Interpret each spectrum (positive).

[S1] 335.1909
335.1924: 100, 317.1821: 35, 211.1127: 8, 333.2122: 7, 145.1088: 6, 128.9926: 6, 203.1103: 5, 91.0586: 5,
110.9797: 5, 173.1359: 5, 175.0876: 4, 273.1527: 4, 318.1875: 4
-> Losses from the precursor: H2O to 317.1821, C6H10O5 to 173.1359. Ranked ion formulas (unconfirmed): C17H27N4OS+ 0.09. RT 313 s.

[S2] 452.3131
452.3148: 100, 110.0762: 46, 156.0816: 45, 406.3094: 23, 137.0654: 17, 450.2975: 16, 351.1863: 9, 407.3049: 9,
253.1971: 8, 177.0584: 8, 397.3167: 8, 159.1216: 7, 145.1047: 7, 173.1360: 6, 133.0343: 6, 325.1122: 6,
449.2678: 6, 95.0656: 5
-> Ion formula C24H42N3O5+; adduct and structure open. A better scan would help confirm this. RT 269 s.

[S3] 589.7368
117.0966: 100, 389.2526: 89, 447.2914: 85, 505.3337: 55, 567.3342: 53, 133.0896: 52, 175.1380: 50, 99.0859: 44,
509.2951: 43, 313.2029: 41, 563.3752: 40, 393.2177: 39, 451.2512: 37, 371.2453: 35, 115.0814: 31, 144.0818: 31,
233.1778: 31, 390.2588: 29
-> By mass alone: 144.0818 C10H10N+. RT 518 s.

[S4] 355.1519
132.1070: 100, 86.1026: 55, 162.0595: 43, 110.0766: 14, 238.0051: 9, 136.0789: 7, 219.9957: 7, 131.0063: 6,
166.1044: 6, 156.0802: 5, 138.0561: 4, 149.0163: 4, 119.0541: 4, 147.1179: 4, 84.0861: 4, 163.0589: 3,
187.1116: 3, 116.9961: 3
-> Best ion formula, uncertain: C16H23N2O7+. This spectrum alone may not be enough to confirm it. Some main peaks are unassigned, so the spectrum may be mixed. RT 34 s.

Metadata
Organism or sample type: Mus musculus
MS platform: impact
Material: feces
Latitude and longitude as deposited: 32.84 N, 117.26 W
Infection phase: post
Treatment: uninfected control
Health: healthy
Method: LC-MS C18 positive ESI, maXis Impact
Extract: 50% methanol
Time: day 14 post-infection
Tags: Chagas, fecal, Trypanosoma cruzi
